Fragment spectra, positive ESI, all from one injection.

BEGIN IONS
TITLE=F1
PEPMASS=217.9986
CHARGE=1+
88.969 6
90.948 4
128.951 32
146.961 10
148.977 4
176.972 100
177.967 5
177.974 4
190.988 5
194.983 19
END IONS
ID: Likely inorganic or metal-containing ion. Confidence 0.80. Observed at 512 s.

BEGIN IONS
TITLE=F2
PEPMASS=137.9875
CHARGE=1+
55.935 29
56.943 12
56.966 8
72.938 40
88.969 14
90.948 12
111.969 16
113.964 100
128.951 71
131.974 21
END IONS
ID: Likely inorganic or metal-containing ion. Confidence 0.80. Observed at 511 s.

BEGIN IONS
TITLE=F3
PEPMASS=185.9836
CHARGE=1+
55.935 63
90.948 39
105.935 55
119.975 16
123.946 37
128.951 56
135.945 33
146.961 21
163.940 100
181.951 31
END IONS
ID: Likely inorganic or metal-containing ion. Confidence 0.80. Observed at 513 s.

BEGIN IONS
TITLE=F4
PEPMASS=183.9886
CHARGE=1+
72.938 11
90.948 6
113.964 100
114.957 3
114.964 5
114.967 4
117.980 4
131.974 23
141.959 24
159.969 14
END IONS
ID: Likely inorganic or metal-containing ion. Confidence 0.80. Observed at 510 s.

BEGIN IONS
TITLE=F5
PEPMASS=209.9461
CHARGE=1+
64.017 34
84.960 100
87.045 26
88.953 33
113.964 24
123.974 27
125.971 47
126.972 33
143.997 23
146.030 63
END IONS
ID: Likely inorganic or metal-containing ion. Confidence 0.80. Observed at 509 s.

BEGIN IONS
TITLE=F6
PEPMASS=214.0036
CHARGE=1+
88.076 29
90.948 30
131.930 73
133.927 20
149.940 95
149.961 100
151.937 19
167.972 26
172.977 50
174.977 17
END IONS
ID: Likely inorganic or metal-containing ion. Confidence 0.80. Observed at 512 s.

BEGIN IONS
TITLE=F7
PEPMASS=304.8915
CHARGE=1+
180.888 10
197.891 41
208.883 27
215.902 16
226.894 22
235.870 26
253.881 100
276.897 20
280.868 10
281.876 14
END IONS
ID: Likely inorganic or metal-containing ion. Confidence 0.80. Observed at 513 s.

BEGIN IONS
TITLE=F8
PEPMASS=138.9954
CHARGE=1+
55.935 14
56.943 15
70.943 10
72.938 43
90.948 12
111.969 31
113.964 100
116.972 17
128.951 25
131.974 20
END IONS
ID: Likely inorganic or metal-containing ion. Confidence 0.80. Observed at 510 s.

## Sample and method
Instrument: Q Exactive
Study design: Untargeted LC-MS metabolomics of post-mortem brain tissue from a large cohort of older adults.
Run type: blank
Title: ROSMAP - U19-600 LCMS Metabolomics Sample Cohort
